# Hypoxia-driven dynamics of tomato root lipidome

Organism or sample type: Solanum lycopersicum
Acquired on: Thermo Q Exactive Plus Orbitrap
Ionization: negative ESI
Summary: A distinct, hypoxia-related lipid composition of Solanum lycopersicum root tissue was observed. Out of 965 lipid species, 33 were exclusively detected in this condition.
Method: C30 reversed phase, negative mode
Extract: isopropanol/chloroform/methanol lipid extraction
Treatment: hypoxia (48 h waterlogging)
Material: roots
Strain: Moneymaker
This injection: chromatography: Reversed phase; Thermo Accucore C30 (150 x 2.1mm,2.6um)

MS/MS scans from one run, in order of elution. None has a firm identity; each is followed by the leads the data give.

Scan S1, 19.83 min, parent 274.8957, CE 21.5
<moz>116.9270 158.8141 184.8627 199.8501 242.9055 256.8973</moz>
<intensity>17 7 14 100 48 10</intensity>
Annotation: Likely inorganic or metal-containing ion. Confidence 0.80.

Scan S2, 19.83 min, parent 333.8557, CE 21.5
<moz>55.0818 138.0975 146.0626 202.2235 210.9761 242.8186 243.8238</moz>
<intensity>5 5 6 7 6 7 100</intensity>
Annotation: Likely inorganic or metal-containing ion. This scan alone may not settle the call. Confidence 0.78.

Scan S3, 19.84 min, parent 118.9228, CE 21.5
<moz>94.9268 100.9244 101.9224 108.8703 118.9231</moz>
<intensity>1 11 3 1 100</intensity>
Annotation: Likely inorganic or metal-containing ion. Confidence 0.65. The spectrum may be mixed.
